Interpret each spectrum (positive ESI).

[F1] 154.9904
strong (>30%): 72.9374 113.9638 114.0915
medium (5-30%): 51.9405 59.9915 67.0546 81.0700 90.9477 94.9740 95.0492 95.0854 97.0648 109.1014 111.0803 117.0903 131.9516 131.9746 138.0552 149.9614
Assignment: Likely iron adduct ion: FeC4H7N2O+. Observed at 5.3 min.

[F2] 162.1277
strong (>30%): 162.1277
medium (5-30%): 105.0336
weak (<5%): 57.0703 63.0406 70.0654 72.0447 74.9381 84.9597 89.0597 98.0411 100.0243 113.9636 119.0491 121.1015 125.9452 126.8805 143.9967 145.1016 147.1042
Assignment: Tentative composition C11H16N+. The call may need more than this one scan. Observed at 5.3 min.

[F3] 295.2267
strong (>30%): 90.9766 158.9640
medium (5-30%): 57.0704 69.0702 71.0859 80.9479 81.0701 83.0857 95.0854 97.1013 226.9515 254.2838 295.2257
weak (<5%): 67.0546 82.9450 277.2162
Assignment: Ion C18H31O3+, likely [M+H]+ of C18H30O3; structure open. Some main peaks are unassigned, so the spectrum may be mixed. Observed at 5.3 min.

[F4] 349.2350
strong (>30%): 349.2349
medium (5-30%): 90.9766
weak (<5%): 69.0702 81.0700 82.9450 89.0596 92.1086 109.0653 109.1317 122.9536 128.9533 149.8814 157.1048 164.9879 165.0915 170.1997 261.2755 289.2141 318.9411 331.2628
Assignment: Tentative composition C19H34NaO4+. May be an in-source fragment. Observed at 5.3 min.

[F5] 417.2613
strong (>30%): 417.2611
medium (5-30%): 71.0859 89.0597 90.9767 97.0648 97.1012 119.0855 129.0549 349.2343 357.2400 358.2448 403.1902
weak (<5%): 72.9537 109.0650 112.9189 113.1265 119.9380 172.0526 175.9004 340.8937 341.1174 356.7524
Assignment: Tentative composition C23H38NaO5+. Observed at 5.3 min.
Peaks: m/z 71.0859 C5H11+; m/z 97.0648 C6H9O+; m/z 97.1012 C7H13+; m/z 109.0650 C7H9O+; m/z 119.0855 C9H11+; m/z 129.0549 C6H9O3+; m/z 172.0526 C11H8O2+•; m/z 349.2343 C19H34NaO4+ (loss of C4H4O); m/z 357.2400 C21H34NaO3+ (loss of C2H4O2); m/z 417.2611 C23H38NaO5+ precursor

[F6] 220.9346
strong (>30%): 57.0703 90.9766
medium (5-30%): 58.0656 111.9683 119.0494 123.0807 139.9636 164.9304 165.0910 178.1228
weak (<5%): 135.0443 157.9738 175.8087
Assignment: Likely inorganic or metal-containing ion. A better scan would help confirm this. Observed at 5.3 min.

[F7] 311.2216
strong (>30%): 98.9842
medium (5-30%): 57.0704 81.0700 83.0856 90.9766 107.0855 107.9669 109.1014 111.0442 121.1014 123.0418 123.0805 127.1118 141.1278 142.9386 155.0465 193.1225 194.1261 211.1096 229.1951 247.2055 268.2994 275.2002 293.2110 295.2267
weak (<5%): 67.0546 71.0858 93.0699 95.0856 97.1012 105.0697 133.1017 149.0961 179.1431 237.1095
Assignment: Composition C18H31O4+; not identified further. A better scan would help confirm this. Some main peaks are unassigned, so the spectrum may be mixed. Observed at 5.3 min.

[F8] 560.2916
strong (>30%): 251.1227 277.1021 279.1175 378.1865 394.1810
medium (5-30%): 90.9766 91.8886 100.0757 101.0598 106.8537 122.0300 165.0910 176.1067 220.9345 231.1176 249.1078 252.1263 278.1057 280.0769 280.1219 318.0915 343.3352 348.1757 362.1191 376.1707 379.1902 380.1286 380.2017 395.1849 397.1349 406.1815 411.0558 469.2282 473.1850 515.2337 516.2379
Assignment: Neutral losses: C3H9NO2 to 469.2282. Fragments with one fitting formula: 101.0598 C5H9O2+, 100.0757 C5H10NO+. No formula scored well. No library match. Observed at 5.3 min.

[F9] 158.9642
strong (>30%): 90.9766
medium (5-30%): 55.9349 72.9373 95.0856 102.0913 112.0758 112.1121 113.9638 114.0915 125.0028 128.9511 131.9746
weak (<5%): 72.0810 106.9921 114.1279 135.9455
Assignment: Likely inorganic or metal-containing ion. A better scan would help confirm this. Observed at 5.3 min.

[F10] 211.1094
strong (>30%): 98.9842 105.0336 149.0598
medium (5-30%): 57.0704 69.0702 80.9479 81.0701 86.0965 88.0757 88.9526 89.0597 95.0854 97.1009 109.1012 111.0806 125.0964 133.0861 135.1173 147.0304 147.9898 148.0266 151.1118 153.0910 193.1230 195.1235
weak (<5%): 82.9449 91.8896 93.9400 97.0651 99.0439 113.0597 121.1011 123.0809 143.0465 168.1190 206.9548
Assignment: Tentative composition C8H20O4P+. Likely class: Organic phosphoric acids and derivatives. Observed at 5.3 min.
Chance of each structure for C8H19O4P [M+H]+: Di-n-butyl phosphate, CCCCOP(=O)(O)OCCCC 30%; none of these 70%
Peaks: m/z 57.0704 C4H9+ (loss of C4H11O4P); m/z 69.0702 C5H9+ (loss of C3H11O4P); m/z 81.0701 C6H9+ (loss of C2H11O4P); m/z 95.0854 C7H11+ (loss of CH9O4P); m/z 97.0651 C6H9O+ (loss of C2H11O3P); m/z 97.1009 C7H13+ (loss of CH7O4P); m/z 98.9842 H4O4P+ (loss of C8H16); m/z 109.1012 C8H13+ (loss of H7O4P); m/z 111.0806 C7H11O+ (loss of CH9O3P); m/z 123.0809 C8H11O+ (loss of H9O3P); m/z 125.0964 C8H13O+ (loss of H7O3P); m/z 143.0465 C3H12O4P+ (loss of C5H8)

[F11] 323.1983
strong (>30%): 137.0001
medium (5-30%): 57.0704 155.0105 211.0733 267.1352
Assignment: [M+H]+ of C15H31O5P, probably butyl 3-dibutoxyphosphorylpropanoate, CCCCOC(=O)CCP(=O)(OCCCC)OCCCC. Observed at 5.3 min.
Chance of each structure for C15H31O5P [M+H]+: butyl 3-dibutoxyphosphorylpropanoate, CCCCOC(=O)CCP(=O)(OCCCC)OCCCC 71%; none of these 29%
Peaks: m/z 57.0704 C4H9+; m/z 137.0001 C3H6O4P+ (loss of C12H26O); m/z 155.0105 C3H8O5P+ (loss of C12H24); m/z 211.0733 C7H16O5P+ (loss of C8H16); m/z 267.1352 C11H24O5P+ (loss of C4H8)

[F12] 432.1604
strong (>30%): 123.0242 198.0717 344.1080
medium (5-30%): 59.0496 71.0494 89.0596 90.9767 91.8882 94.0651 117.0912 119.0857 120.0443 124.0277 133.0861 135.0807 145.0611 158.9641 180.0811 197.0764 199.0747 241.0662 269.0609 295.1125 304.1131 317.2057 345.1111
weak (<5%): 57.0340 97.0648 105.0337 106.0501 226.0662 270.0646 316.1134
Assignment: Tentative composition C26H23FNO4+. Observed at 5.4 min.
Chance of each structure: CC(C)C(=O)C1(C(=O)Nc2ccccc2)OC1(C(=O)c1ccc(F)cc1)c1ccccc1 as [M+H]+ 24%; CC(C)C1(O)OC(O)(c2ccc(F)cc2)C2(c3ccccc3)OC12C(=O)Nc1ccccc1 as [M+H-H2O]+ 4%; none of these 72%
Peaks: m/z 57.0340 C3H5O+; m/z 59.0496 C3H7O+; m/z 71.0494 C4H7O+; m/z 94.0651 C6H8N+; m/z 97.0648 C6H9O+; m/z 105.0337 C7H5O+; m/z 106.0501 C3H8NO3+; m/z 117.0912 C6H13O2+; m/z 119.0857 C9H11+; m/z 120.0443 C7H6NO+; m/z 123.0242 C7H4FO+; m/z 197.0764 C14H10F+; m/z 198.0717 C13H9FN+; m/z 241.0662 C15H10FO2+ (loss of C11H13NO2); m/z 269.0609 C16H10FO3+ (loss of C10H13NO); m/z 316.1134 C21H15FNO+ (loss of C5H8O3)

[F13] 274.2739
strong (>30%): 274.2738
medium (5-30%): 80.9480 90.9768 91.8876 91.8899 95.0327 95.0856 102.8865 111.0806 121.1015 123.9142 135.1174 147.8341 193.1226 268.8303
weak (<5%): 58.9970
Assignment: Tentative composition C16H36NO2+. A better scan would help confirm this. Observed at 5.4 min.

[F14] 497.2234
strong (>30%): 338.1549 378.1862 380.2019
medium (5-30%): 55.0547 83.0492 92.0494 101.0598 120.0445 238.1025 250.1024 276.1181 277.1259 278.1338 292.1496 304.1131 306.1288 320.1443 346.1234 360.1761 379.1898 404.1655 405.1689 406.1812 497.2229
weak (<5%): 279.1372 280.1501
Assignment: Ion C31H30FN2O3+, likely [M+H]+ of C31H29FN2O3; structure open. Observed at 5.4 min.
Peaks: m/z 55.0547 C4H7+; m/z 83.0492 C5H7O+; m/z 92.0494 C6H6N+; m/z 101.0598 C5H9O2+; m/z 120.0445 C7H6NO+; m/z 238.1025 C16H13FN+; m/z 250.1024 C17H13FN+; m/z 276.1181 C19H15FN+; m/z 278.1338 C19H17FN+; m/z 280.1501 C19H19FN+; m/z 292.1496 C20H19FN+; m/z 497.2229 C31H30FN2O3+ precursor

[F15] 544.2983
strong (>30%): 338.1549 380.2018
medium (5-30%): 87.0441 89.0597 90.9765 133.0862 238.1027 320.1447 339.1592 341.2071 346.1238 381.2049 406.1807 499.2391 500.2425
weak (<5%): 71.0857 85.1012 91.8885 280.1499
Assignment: Fragments with one fitting formula: 133.0862 C6H13O3+, 89.0597 C4H9O2+, 87.0441 C4H7O2+. No formula scored well. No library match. Observed at 5.4 min.

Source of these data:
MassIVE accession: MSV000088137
